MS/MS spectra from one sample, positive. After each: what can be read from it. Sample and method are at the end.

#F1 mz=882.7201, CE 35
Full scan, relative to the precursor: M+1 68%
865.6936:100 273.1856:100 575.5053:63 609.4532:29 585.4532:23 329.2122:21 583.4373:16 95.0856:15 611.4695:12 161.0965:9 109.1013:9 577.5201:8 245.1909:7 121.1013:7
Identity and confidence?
Precursor loses NH3 to 865.6936. Fragments with one fitting formula: 109.1013 C8H13+, 95.0856 C7H11+. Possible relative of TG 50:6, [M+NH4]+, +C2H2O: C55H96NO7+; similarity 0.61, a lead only. Eluted at 11.1 min.

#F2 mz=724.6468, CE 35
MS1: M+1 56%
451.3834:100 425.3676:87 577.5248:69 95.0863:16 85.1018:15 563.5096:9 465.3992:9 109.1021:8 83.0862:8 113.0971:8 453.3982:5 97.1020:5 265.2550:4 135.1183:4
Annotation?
Fragments with one fitting formula: 95.0863 C7H11+, 85.1018 C6H13+, 83.0862 C6H11+. Eluted at 10.8 min.

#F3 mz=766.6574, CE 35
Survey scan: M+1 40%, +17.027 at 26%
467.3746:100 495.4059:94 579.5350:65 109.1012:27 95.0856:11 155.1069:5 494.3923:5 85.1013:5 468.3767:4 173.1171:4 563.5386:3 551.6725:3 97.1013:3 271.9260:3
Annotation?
Tentative composition C46H88NO7+. Eluted at 10.0 min.
Fragment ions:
  85.1013 C6H13+
  95.0856 C7H11+
  109.1012 C8H13+
  155.1069 C9H15O2+
  467.3746 C28H51O5+
  495.4059 C30H55O5+
  579.5350 C37H71O4+

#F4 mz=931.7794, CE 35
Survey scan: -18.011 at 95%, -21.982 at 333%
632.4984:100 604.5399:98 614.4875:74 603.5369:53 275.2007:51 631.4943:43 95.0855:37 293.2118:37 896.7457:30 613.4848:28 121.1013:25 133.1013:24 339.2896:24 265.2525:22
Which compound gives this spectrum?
Tentative composition C57H104NO8+. Class: Glycerolipids. The selected precursor is its M+1 isotope peak. Estimated probability 0.90. Eluted at 10.3 min.

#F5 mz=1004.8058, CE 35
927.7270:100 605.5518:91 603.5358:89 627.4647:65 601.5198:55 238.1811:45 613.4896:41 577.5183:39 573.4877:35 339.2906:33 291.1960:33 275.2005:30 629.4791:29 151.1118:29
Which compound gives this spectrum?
Fragments with one fitting formula: 151.1118 C10H15O+. Eluted at 10.2 min.

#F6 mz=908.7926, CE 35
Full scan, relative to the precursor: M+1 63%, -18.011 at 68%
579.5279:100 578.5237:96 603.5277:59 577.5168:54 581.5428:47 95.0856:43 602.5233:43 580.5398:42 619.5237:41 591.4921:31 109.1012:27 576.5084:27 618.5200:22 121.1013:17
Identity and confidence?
Tentative composition C55H106NO8+. Eluted at 10.9 min.

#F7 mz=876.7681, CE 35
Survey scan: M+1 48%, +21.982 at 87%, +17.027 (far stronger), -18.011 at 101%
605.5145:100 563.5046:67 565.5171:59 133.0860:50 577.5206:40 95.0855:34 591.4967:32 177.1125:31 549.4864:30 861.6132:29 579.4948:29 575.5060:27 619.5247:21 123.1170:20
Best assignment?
Tentative composition C54H102NO7+. Estimated probability 0.56. Eluted at 11.0 min.
Fragment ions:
  95.0855 C7H11+
  123.1170 C9H15+
  549.4864 C35H65O4+
  563.5046 C36H67O4+
  565.5171 C36H69O4+
  575.5060 C37H67O4+
  577.5206 C37H69O4+
  591.4967 C37H67O5+
  605.5145 C38H69O5+
Chance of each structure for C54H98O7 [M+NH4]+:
  CCCCCCC(O)CC=CCCCCCCCC(=O)OC(CC=CCCCCCCCC(=O)OC(CC=CCCCCCCCC(=O)O)CCCCCC)CCCCCC (0.34)
  not listed (0.66)

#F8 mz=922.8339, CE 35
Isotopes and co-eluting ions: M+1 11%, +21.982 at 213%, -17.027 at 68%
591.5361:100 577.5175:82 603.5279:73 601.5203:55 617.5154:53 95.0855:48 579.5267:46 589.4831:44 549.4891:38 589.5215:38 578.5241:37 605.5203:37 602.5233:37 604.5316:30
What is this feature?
Fragments with one fitting formula: 95.0855 C7H11+. Eluted at 10.8 min.

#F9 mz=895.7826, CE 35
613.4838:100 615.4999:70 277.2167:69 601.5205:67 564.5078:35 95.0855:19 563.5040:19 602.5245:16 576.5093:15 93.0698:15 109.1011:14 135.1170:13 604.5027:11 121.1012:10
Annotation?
Fragments with one fitting formula: 109.1011 C8H13+, 95.0855 C7H11+, 93.0698 C7H9+. The spectrum may be mixed. Eluted at 10.4 min.

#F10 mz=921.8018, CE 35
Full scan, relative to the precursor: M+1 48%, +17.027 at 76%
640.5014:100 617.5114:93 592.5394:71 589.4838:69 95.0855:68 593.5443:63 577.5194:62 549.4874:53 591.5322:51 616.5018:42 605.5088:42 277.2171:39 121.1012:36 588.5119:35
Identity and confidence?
Tentative composition C56H106NO8+. The selected precursor is its M+1 isotope peak. Eluted at 10.6 min.

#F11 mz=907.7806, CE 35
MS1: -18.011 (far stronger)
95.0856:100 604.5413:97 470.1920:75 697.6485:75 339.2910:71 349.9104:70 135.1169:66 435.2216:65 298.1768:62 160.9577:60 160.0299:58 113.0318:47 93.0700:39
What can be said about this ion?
Tentative composition C55H104NO8+. Eluted at 10.8 min.

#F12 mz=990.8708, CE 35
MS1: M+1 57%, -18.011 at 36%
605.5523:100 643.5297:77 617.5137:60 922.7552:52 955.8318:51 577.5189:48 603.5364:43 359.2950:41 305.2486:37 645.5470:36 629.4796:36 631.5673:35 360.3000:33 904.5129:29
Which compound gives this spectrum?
Precursor loses H2O + NH3 to 955.8318. Eluted at 11.2 min.

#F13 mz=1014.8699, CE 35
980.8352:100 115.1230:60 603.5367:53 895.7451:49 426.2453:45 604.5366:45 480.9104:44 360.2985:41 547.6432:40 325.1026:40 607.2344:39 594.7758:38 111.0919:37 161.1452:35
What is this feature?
Fragments with one fitting formula: 115.1230 C6H15N2+, 111.0919 C6H11N2+. Eluted at 11.0 min.

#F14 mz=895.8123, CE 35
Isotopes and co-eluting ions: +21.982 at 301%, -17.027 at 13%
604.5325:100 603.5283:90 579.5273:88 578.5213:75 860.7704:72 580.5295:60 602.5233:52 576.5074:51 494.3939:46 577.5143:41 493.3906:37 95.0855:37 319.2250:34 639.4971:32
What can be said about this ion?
Tentative composition C54H107N2O7+. Another ion of the same compound would help confirm this. Eluted at 10.9 min.

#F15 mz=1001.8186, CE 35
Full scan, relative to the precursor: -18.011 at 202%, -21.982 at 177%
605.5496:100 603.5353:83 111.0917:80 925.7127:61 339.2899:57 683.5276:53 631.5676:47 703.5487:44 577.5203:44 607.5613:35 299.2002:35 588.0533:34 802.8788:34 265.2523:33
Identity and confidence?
Fragments with one fitting formula: 111.0917 C6H11N2+. Eluted at 10.2 min.

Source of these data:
Species: Homo sapiens
Instrument: Obitrap ID-X Tribrid
Study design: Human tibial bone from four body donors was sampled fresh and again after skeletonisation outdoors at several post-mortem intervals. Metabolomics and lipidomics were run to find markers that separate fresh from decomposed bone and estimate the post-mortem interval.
Clinical group: deceased body donor
Time: 2-10 days (fresh, pre-placement)
Decomposition stage: Fresh
Material: tibial bone
Method: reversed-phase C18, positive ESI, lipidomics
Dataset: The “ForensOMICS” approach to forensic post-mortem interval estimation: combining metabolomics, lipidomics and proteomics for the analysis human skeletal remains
